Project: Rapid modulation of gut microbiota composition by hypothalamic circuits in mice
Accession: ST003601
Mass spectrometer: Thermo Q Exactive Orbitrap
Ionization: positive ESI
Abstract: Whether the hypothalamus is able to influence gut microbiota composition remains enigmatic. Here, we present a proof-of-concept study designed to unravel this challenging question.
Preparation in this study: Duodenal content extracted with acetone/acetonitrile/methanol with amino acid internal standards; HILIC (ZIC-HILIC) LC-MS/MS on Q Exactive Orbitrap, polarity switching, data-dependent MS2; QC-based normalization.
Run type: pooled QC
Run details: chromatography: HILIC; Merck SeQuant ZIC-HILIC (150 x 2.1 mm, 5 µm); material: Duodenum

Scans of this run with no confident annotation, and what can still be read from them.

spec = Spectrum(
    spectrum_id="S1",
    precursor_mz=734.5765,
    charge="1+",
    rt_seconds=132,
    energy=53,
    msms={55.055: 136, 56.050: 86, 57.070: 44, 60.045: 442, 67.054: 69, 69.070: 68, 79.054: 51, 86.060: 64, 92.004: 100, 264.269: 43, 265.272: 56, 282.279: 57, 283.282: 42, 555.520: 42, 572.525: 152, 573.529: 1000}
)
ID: Ion formula probably C40H80NO10+.

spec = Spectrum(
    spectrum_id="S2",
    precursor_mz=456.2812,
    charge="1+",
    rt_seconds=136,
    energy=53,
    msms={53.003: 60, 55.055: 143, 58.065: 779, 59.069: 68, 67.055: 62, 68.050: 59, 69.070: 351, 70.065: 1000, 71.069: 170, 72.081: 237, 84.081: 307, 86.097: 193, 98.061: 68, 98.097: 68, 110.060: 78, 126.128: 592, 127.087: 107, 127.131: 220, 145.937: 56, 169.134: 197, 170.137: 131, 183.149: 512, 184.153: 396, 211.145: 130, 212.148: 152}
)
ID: Ion formula probably C21H38N5O6+. This spectrum alone may not be enough to confirm it. Estimated probability 0.79.
Assigned peaks: 53.003 C3HO+ | 55.055 C4H7+ | 58.065 C3H8N+ | 67.055 C5H7+ | 68.050 C4H6N+ | 69.070 C5H9+ | 70.065 C4H8N+ | 72.081 C4H10N+ | 84.081 C5H10N+ | 86.097 C5H12N+ | 98.061 C5H8NO+ | 98.097 C6H12N+ | 110.060 C6H8NO+ | 126.128 C8H16N+ | 127.087 C6H11N2O+ | 169.134 C9H17N2O+ | 183.149 C10H19N2O+ | 211.145 C11H19N2O2+

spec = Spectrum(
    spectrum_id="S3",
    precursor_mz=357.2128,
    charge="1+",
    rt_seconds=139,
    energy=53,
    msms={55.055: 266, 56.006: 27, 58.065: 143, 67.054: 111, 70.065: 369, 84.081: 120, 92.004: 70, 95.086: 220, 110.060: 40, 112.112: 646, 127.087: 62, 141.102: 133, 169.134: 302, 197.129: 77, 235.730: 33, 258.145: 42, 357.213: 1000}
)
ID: Candidate ion formulas, none certain: C16H29N4O5+, score 0.80. If right, neutral C16H28N4O5, [M+H]+. Assuming C16H29N4O5+: peaks explained: 258.145 C11H20N3O4+, 197.129 C10H17N2O2+, 169.134 C9H17N2O+, 141.102 C7H13N2O+, 127.087 C6H11N2O+, 112.112 C7H14N+, 110.060 C6H8NO+, 95.086 C7H11+, 84.081 C5H10N+, 70.065 C4H8N+, 67.054 C5H7+, 58.065 C3H8N+, 55.055 C4H7+.

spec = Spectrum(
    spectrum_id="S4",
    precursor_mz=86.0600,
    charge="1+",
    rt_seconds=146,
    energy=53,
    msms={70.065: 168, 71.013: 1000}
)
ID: Composition C4H8NO+; not identified further. Some main peaks are unassigned, so the spectrum may be mixed.

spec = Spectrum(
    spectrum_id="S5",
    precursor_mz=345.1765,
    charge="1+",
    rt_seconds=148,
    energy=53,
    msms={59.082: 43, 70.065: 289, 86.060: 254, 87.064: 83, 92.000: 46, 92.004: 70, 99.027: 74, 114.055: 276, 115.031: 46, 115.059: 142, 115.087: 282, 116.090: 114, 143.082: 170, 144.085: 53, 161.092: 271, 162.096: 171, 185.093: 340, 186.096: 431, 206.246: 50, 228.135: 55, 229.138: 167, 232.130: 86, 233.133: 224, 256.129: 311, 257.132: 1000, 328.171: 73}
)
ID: Composition C14H25N4O6+; not identified further.

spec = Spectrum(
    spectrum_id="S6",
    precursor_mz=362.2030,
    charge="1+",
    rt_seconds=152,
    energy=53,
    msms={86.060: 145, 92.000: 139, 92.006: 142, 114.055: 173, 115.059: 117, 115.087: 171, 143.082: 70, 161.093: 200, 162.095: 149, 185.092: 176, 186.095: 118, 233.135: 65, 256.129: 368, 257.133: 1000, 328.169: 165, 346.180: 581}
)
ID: Tentatively CC(=O)NC(C)C(=O)NC(C)C(=O)NC(C)C(=O)NC(C)C(=O)O or a related isomer (C14H24N4O6, [M+NH4]+). Estimated probability 0.54.
Ranked candidates for C14H24N4O6 [M+NH4]+: 0.54 CC(=O)NC(C)C(=O)NC(C)C(=O)NC(C)C(=O)NC(C)C(=O)O | 0.46 other
Assigned peaks: 86.060 C4H8NO+ | 92.000 C4N2O+• | 114.055 C5H8NO2+ | 115.087 C5H11N2O+ | 143.082 C6H11N2O2+ | 161.093 C6H13N2O3+ | 185.092 C8H13N2O3+ | 256.129 C11H18N3O4+

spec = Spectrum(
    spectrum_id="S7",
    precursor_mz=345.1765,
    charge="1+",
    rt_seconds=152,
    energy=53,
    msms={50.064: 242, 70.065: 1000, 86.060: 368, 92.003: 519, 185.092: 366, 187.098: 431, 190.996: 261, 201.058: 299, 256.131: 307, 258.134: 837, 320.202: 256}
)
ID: Ion formula probably C14H25N4O6+. Estimated probability 0.69.
Ranked candidates for C14H24N4O6 [M+H]+: 0.10 Pro-Gln-Thr, CC(O)C(NC(=O)C(CCC(N)=O)NC(=O)C1CCCN1)C(=O)O | 0.06 Pro-Thr-Gln, CC(O)C(NC(=O)C1CCCN1)C(=O)NC(CCC(N)=O)C(=O)O | 0.04 CC(NC(=O)C(C)NC(=O)C(CO)NC(=O)C1CCCN1)C(=O)O (in silico) | 0.80 other
Assigned peaks: 70.065 C4H8N+ | 86.060 C4H8NO+ | 185.092 C8H13N2O3+ | 258.134 C12H20NO5+

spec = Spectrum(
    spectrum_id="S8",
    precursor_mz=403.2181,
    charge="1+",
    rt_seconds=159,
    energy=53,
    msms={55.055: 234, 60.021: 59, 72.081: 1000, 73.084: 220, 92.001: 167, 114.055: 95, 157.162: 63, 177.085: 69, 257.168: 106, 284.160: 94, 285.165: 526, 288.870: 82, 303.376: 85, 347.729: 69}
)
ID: Ion C17H31N4O7+, likely [M+H]+ of C17H30N4O7; structure open. This scan alone may not settle the call. Estimated probability 0.77.
Assigned peaks: 55.055 C4H7+ | 72.081 C4H10N+ | 92.001 C4N2O+• | 114.055 C5H8NO2+ | 284.160 C13H22N3O4+

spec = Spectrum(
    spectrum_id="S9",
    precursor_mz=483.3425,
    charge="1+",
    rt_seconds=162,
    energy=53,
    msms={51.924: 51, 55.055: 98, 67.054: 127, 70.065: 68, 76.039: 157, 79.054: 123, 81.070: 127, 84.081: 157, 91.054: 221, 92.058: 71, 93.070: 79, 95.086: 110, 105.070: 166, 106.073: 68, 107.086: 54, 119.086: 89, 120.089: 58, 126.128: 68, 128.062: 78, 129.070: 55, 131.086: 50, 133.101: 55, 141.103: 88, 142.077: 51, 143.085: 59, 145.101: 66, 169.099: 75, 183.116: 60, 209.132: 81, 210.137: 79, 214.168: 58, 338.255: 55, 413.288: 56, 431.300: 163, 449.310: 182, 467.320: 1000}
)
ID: Ion formula probably C26H47N2O6+.

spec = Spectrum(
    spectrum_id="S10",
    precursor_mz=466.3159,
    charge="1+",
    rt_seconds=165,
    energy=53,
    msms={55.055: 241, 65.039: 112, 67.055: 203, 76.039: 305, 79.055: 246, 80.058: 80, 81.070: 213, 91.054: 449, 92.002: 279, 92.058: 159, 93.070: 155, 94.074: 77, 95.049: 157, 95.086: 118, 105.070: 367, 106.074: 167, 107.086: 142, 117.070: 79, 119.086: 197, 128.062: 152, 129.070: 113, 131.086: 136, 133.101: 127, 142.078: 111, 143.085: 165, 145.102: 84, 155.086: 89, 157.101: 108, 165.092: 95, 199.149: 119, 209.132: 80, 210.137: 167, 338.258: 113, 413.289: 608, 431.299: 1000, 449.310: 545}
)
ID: Composition C26H44NO6+; not identified further. Estimated probability 0.94.
Assigned peaks: 55.055 C4H7+ | 65.039 C5H5+ | 67.055 C5H7+ | 76.039 C2H6NO2+ | 79.055 C6H7+ | 81.070 C6H9+ | 91.054 C7H7+ | 93.070 C7H9+ | 95.049 C6H7O+ | 95.086 C7H11+ | 105.070 C8H9+ | 107.086 C8H11+ | 117.070 C9H9+ | 119.086 C9H11+ | 128.062 C10H8+• | 129.070 C10H9+ | 131.086 C10H11+ | 133.101 C10H13+ | 142.078 C11H10+• | 143.085 C11H11+ | 145.102 C11H13+ | 155.086 C12H11+ | 157.101 C12H13+ | 165.092 C10H13O2+ | 199.149 C15H19+ | 209.132 C16H17+ | 413.289 C23H41O6+

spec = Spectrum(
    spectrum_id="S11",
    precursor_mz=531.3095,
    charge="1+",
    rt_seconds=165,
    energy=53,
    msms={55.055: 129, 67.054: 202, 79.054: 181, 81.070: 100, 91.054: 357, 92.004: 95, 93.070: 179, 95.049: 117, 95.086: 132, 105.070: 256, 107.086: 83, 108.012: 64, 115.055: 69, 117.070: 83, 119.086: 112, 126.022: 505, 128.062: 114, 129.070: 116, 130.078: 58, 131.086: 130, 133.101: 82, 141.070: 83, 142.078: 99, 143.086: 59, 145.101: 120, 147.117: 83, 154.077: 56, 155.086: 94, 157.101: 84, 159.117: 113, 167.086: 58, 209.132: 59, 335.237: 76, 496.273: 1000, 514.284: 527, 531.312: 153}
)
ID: Ion formula probably C26H47N2O7S+. This spectrum alone may not be enough to confirm it. Estimated probability 0.72.
Ranked candidates for C26H43NO7S [M+NH4]+: 0.09 CC(CCC(=O)NCCS(=O)(=O)O)C1CCC2C3C(=O)C(O)C4CC(O)CCC4(C)C3CCC12C (in silico) | 0.09 7-oxo-taurodeoxycholate, CC(CCC(=O)NCCS(=O)(=O)O)C1CCC2C3C(=O)CC4CC(O)CCC4(C)C3CC(O)C12C | 0.82 other
Assigned peaks: 55.055 C4H7+ | 67.054 C5H7+ | 79.054 C6H7+ | 81.070 C6H9+ | 91.054 C7H7+ | 93.070 C7H9+ | 95.049 C6H7O+ | 95.086 C7H11+ | 105.070 C8H9+ | 107.086 C8H11+ | 108.012 C2H6NO2S+ | 115.055 C9H7+ | 117.070 C9H9+ | 119.086 C9H11+ | 126.022 C2H8NO3S+ | 128.062 C10H8+• | 129.070 C10H9+ | 131.086 C10H11+ | 133.101 C10H13+ | 141.070 C11H9+ | 143.086 C11H11+ | 145.101 C11H13+ | 147.117 C11H15+ | 155.086 C12H11+ | 157.101 C12H13+ | 159.117 C12H15+ | 496.273 C26H42NO6S+ | 514.284 C26H44NO7S+ | 531.312 C26H47N2O7S+ precursor

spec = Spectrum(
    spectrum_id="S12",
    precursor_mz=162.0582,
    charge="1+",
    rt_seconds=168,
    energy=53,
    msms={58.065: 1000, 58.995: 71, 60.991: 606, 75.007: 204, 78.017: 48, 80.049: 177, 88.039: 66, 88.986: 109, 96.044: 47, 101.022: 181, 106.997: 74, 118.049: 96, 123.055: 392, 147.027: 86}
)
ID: Ion formula probably C6H12NO2S+. Some main peaks are unassigned, so the spectrum may be mixed.

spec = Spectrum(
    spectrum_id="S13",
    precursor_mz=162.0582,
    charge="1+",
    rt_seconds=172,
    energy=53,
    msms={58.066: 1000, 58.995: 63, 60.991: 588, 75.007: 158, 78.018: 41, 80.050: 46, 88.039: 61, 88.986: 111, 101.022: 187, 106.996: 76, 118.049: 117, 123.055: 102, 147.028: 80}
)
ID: Ion C6H12NO2S+, likely [M+H]+ of C6H11NO2S; structure open. Some main peaks are unassigned, so the spectrum may be mixed.

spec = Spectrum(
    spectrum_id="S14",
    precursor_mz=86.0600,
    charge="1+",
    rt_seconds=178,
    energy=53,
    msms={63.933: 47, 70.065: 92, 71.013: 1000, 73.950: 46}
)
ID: Ion formula probably C4H8NO+. Possibly formed in the source. Some main peaks are unassigned, so the spectrum may be mixed.

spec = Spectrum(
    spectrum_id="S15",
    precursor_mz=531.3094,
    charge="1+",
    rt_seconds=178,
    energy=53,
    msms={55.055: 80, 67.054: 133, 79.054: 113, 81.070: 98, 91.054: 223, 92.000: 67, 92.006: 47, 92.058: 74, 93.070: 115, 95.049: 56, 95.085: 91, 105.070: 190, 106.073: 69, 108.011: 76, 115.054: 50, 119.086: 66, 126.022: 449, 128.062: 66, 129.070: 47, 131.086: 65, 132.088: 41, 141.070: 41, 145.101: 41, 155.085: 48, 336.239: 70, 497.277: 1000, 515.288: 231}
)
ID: Ion formula probably C26H47N2O7S+. This ion alone may not settle the call.

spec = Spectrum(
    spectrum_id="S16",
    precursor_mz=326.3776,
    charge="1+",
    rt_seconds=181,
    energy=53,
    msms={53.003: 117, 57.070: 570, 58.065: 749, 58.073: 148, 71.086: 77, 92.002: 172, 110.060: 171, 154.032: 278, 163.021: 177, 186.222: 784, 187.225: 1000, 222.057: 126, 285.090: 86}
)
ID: Composition C22H48N+; not identified further. Some main peaks are unassigned, so the spectrum may be mixed.
